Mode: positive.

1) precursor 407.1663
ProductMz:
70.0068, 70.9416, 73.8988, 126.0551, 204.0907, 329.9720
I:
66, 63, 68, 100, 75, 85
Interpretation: Tentative composition C16H27N2O10+.

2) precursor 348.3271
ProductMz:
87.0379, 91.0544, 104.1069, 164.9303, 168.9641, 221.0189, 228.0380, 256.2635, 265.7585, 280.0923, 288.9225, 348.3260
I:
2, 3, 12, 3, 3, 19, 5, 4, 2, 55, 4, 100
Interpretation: Fragments with one fitting formula: 104.1069 C5H14NO+, 91.0544 C7H7+. Formula: undetermined. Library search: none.

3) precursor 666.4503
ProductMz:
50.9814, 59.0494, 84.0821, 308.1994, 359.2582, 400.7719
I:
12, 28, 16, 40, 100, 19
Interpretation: Fragments with one fitting formula: 59.0494 C3H7O+. Ranked ion formulas (unconfirmed): C37H65NO7P+ 0.36. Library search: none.

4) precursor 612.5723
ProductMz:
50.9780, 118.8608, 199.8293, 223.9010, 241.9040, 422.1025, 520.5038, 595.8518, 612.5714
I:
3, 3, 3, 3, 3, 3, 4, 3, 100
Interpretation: Reads as inorganic or metal-containing ion.

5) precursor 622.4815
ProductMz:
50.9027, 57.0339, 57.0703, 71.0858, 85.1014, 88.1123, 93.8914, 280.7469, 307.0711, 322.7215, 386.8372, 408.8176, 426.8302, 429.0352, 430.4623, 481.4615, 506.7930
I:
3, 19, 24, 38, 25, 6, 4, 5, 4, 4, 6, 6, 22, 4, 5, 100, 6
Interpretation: Tentative composition C33H69NO7P+. Class: Glycerophospholipids.
Assigned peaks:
57.0339 = C3H5O+
57.0703 = C4H9+
71.0858 = C5H11+
85.1014 = C6H13+
88.1123 = C5H14N+
481.4615 = C31H61O3+

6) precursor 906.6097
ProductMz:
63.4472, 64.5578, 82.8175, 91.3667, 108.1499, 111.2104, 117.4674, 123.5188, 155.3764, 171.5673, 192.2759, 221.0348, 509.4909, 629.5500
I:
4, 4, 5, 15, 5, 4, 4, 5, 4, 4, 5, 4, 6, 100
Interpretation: Tentative composition C47H89NO13P+.
Assigned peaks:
509.4909 = C33H65O3+
629.5500 = C41H73O4+

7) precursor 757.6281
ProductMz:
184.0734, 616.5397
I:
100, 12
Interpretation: Likely formula C43H85N2O6P ([M+H]+, ion C43H86N2O6P+). Class: Sphingolipids.
Assigned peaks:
184.0734 = C5H15NO4P+

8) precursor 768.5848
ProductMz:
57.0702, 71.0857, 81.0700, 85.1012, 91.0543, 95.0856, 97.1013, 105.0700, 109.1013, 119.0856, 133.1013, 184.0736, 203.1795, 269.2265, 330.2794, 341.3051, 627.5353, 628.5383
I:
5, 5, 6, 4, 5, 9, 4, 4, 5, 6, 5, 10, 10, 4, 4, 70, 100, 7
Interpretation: Fragments with one fitting formula: 119.0856 C9H11+, 95.0856 C7H11+, 81.0700 C6H9+, 71.0857 C5H11+. Formula: undetermined. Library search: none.

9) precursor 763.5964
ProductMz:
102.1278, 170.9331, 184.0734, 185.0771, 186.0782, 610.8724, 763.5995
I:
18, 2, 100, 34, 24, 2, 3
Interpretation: Tentative composition C41H84N2O8P+.
Assigned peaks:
102.1278 = C6H16N+
184.0734 = C5H15NO4P+
763.5995 = precursor

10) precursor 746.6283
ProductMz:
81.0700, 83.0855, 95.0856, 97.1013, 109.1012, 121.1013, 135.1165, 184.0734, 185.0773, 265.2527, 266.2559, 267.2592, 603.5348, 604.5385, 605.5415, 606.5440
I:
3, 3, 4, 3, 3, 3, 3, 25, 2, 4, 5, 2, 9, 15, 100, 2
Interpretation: A weak lead: SM 37:1;O2, C42H85N2O6P, [M+H]+. What was isolated is the M+1 isotope of that ion.

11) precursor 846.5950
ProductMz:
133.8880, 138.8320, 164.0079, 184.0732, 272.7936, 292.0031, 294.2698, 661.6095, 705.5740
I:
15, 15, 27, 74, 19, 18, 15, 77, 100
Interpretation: Tentative composition C47H86NNaO8P+. Another ion of the same compound would help confirm this.
Assigned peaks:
164.0079 = C2H8NNaO4P+
661.6095 = C41H82NaO4+

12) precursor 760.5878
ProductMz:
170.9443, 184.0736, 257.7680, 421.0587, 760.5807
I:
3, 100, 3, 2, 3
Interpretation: Likely formula C42H82NO8P ([M+H]+, ion C42H83NO8P+).
Assigned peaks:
184.0736 = C5H15NO4P+
760.5807 = precursor

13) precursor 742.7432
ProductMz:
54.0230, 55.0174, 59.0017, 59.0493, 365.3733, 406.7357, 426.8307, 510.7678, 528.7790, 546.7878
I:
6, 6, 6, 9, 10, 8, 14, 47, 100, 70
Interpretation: Fragments with one fitting formula: 59.0493 C3H7O+, 55.0174 C3H3O+. Formula: undetermined. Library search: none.

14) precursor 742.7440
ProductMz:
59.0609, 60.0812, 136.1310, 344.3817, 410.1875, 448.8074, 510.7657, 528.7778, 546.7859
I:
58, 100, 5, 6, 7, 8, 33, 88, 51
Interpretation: Fragments with one fitting formula: 60.0812 C3H10N+, 59.0609 C2H7N2+. Formula: undetermined. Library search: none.

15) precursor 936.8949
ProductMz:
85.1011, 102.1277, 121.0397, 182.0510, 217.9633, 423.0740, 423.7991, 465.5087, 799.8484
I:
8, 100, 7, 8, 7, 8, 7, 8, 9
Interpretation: Tentative composition C59H118NO6+. Class: Glycerolipids.
Assigned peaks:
85.1011 = C6H13+

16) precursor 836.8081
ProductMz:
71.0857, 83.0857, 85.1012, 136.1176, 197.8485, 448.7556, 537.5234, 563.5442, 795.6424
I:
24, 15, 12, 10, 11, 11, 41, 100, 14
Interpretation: Ion formula C53H106NO5+; adduct and structure open.

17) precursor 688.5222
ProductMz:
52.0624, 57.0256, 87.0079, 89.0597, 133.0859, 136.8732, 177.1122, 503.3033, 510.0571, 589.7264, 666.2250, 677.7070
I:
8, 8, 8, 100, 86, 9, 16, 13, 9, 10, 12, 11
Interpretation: Likely formula C34H70O12 ([M+NH4]+, ion C34H74NO12+).
Assigned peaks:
87.0079 = C3H3O3+
89.0597 = C4H9O2+
133.0859 = C6H13O3+
177.1122 = C8H17O4+
Possible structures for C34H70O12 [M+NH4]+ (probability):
CCCCCCCCCCCCOCCOCCOCCOCCOCCOCCOCCOCCOCCOCCOCCO, p=36%
CCCCCCCCCCC(C)OCCOCCOCCOCCOCCOCCOCCOCCOCCOCCOCCO (in silico), p=4%
something else, p=60%

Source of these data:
Sample origin: Homo sapiens
Mass spectrometer: Thermo Q Exactive Orbitrap
Preparation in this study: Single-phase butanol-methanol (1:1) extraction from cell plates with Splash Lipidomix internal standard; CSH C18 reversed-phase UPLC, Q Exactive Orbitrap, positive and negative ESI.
Method: positive polarity, reversed-phase C18
Strain: LNCaP AI
Material: LNCaP AI cells
Extract: butanol-methanol (1:1)
Sample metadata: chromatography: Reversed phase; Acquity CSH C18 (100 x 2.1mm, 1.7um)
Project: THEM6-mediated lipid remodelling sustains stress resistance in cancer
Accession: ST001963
